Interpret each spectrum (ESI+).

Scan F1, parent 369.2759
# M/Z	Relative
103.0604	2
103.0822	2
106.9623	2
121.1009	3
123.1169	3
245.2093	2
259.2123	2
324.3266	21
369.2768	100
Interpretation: Low-mass fragments fit 123.1169 C9H15+, 121.1009 C9H13+. RT = 6.4 min

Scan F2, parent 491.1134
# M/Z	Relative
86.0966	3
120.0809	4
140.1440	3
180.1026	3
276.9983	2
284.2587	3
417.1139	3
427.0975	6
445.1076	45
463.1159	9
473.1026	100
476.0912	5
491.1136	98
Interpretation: C30H19O7+; most likely C30H18O7 as [M+H]+. No structure assigned. Confidence 0.84. RT = 6.2 min.
Peak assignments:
- 491.1136 C30H19O7+ (precursor)
- 473.1026 C30H17O6+ (H2O lost)
- 445.1076 C29H17O5+ (CH2O2 lost)
- 427.0975 C29H15O4+ (CH2O2 + H2O lost)

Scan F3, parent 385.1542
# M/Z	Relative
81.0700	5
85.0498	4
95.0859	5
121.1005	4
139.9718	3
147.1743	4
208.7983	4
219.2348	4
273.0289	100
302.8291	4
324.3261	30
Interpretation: Tentatively 2-Ethylhexyl diphenyl phosphate, CCCCC(CC)COP(=O)(Oc1ccccc1)Oc1ccccc1 (C20H27O4P, [M+Na]+). Confidence 0.65. RT = 6.4 min.
Structure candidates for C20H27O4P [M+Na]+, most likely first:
- 2-Ethylhexyl diphenyl phosphate, CCCCC(CC)COP(=O)(Oc1ccccc1)Oc1ccccc1, p=0.65
- other, p=0.35
Peak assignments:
- 273.0289 C12H11NaO4P+
- 95.0859 C7H11+
- 81.0700 C6H9+

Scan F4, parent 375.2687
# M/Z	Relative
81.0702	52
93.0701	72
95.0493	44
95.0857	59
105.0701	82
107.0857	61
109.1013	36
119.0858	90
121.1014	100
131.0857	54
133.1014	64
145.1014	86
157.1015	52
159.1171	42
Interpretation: Ion formula probably C27H35O+. Confidence 0.74. RT = 6.2 min.
Structure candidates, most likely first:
- 3-hydroxy-10'-apo-alpha-carotenal, CC(C=CC=O)=CC=CC=C(C)C=CC=C(C)C=CC1C(C)=CC(O)CC1(C)C as [M+H-H2O]+, p=0.13
- CC(C=CC=O)=CC=CC=C(C)C=CC=C(C)C=CC1C(C)=CC=CC1(C)C as [M+H]+ (in silico), p=0.09
- other, p=0.78
Peak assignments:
- 159.1171 C12H15+
- 157.1015 C12H13+
- 145.1014 C11H13+
- 133.1014 C10H13+
- 131.0857 C10H11+
- 121.1014 C9H13+
- 119.0858 C9H11+
- 109.1013 C8H13+
- 107.0857 C8H11+
- 105.0701 C8H9+
- 95.0857 C7H11+
- 95.0493 C6H7O+
- 93.0701 C7H9+
- 81.0702 C6H9+

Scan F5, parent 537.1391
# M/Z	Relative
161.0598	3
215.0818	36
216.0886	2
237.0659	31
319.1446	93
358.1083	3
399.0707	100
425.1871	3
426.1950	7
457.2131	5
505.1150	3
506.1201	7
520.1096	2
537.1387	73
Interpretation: Ion formula probably C28H30BrN2O4+. Confidence 0.59. RT = 6.5 min.
Peak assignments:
- 537.1387 C28H30BrN2O4+ (precursor)
- 457.2131 C28H29N2O4+ (HBr lost)
- 399.0707 C20H20BrN2O2+
- 319.1446 C20H19N2O2+
- 237.0659 C14H9N2O2+
- 215.0818 C12H11N2O2+

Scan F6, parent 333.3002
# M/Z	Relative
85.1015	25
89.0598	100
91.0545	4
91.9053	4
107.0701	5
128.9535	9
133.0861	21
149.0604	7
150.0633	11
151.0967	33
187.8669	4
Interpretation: [M+H]+ of C19H40O4; a weak lead is 2-[2-(2-tridecoxyethoxy)ethoxy]ethanol, CCCCCCCCCCCCCOCCOCCOCCO or something close to it. Likely class: Organooxygen compounds. Confidence 0.61. RT = 6.4 min.
Structure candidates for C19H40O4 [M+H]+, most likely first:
- 2-[2-(2-tridecoxyethoxy)ethoxy]ethanol, CCCCCCCCCCCCCOCCOCCOCCO, p=0.61
- 2-[2-[2-(11-methyldodecoxy)ethoxy]ethoxy]ethanol, CC(C)CCCCCCCCCCOCCOCCOCCO, p=0.04
- other, p=0.35
Peak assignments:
- 151.0967 C6H15O4+
- 107.0701 C4H11O3+
- 85.1015 C6H13+

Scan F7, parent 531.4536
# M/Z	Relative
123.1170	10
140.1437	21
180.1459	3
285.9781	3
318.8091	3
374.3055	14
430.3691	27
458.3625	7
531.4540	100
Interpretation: Tentative formulas, best first: C33H59N2O3+ (score 0.59, explains 79%). Top candidate: [M+H]+ of C33H58N2O3. If C33H59N2O3+: fragments: 458.3625 C29H48NO3+, 430.3691 C28H48NO2+, 374.3055 C24H40NO2+, 140.1437 C9H18N+, 123.1170 C9H15+. RT = 6.1 min

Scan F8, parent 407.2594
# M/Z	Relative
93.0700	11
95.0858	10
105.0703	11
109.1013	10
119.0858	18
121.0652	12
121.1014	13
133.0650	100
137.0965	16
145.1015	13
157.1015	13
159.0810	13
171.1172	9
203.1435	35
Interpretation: C27H35O3+; most likely C27H34O3 as [M+H]+. No structure assigned. Confidence 0.73. RT = 6.0 min.
Structure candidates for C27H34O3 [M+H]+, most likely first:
- CC(C=CC=C(C)C=CC1=C(C)C(=O)CCC1(C)C)=CC=CC=C(C)C=CC(=O)O (in silico), p=0.11
- other, p=0.89
Peak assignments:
- 203.1435 C14H19O+
- 171.1172 C13H15+
- 159.0810 C11H11O+
- 157.1015 C12H13+
- 145.1015 C11H13+
- 137.0965 C9H13O+
- 133.0650 C9H9O+
- 121.1014 C9H13+
- 121.0652 C8H9O+
- 119.0858 C9H11+
- 109.1013 C8H13+
- 105.0703 C8H9+
- 95.0858 C7H11+
- 93.0700 C7H9+

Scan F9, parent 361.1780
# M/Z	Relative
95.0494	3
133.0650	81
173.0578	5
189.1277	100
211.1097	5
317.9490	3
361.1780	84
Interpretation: Ion formula probably C22H26NaO3+. Confidence 0.61. RT = 6.1 min.
Peak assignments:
- 361.1780 C22H26NaO3+ (precursor)
- 211.1097 C13H16NaO+
- 189.1277 C13H17O+
- 173.0578 C9H10NaO2+
- 133.0650 C9H9O+

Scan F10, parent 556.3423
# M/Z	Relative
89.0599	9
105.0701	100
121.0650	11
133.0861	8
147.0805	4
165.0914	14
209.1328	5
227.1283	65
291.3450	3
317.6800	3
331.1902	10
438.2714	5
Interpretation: Tentative formulas, best first: C36H46NO4+ (score 0.72, explains 87%). If C36H46NO4+: assigned ions: 331.1902 C20H27O4+, 227.1283 C12H19O4+, 209.1328 C16H17+, 165.0914 C10H13O2+, 147.0805 C10H11O+, 121.0650 C8H9O+, 105.0701 C8H9+. RT = 6.3 min

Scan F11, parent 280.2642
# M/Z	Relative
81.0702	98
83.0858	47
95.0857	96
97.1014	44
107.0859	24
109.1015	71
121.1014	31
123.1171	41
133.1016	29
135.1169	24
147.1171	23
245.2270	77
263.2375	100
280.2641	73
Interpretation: Probably FA 18:2 amide, C18H33NO, as [M+H]+. Confidence 0.79. RT = 6.1 min.
Peak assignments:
- 280.2641 C18H34NO+ (precursor)
- 263.2375 C18H31O+ (NH3 lost)
- 245.2270 C18H29+ (H2O + NH3 lost)
- 147.1171 C11H15+
- 135.1169 C10H15+
- 133.1016 C10H13+
- 123.1171 C9H15+
- 121.1014 C9H13+
- 109.1015 C8H13+
- 107.0859 C8H11+
- 97.1014 C7H13+
- 95.0857 C7H11+
- 83.0858 C6H11+
- 81.0702 C6H9+

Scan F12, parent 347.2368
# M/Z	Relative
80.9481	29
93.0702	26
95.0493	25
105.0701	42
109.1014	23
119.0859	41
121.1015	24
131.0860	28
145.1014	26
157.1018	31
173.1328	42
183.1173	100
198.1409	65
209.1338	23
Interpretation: Ion formula probably C25H31O+. Confidence 0.59. RT = 6.2 min.
Peak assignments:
- 198.1409 C15H18+•
- 183.1173 C14H15+
- 173.1328 C13H17+
- 157.1018 C12H13+
- 145.1014 C11H13+
- 131.0860 C10H11+
- 121.1015 C9H13+
- 119.0859 C9H11+
- 109.1014 C8H13+
- 105.0701 C8H9+
- 95.0493 C6H7O+
- 93.0702 C7H9+

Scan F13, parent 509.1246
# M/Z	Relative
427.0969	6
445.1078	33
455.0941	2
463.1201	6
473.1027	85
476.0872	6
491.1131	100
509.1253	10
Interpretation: C30H21O8+; most likely C30H20O8 as [M+H]+. No structure assigned. Confidence 0.86. RT = 6.2 min.
Peak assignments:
- 509.1253 C30H21O8+ (precursor)
- 491.1131 C30H19O7+ (H2O lost)
- 473.1027 C30H17O6+ (2 H2O lost)
- 445.1078 C29H17O5+ (CH2O2 + H2O lost)
- 427.0969 C29H15O4+ (CH6O4 lost)

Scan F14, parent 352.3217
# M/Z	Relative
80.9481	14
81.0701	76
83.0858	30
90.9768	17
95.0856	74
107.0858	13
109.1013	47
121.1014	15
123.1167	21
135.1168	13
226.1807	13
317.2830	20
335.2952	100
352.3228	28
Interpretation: A weak lead: FA 22:3, C22H38O2, [M+NH4]+. Confidence 0.53. RT = 6.5 min.
Peak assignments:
- 352.3228 C22H42NO2+ (precursor)
- 335.2952 C22H39O2+ (NH3 lost)
- 226.1807 C13H24NO2+
- 135.1168 C10H15+
- 123.1167 C9H15+
- 121.1014 C9H13+
- 109.1013 C8H13+
- 107.0858 C8H11+
- 95.0856 C7H11+
- 83.0858 C6H11+
- 81.0701 C6H9+

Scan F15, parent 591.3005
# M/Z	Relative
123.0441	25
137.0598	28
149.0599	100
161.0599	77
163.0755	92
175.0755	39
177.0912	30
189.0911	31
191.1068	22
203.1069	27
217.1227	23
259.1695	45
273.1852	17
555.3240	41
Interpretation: Neutral losses: HCl to 555.3240. Low-mass fragments fit 123.0441 C7H7O2+. RT = 6.4 min

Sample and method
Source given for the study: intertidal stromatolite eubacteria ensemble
Mass spectrometer: Q Exactive
Preparation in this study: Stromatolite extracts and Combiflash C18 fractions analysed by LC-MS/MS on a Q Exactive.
Setting: intertidal pool
Project: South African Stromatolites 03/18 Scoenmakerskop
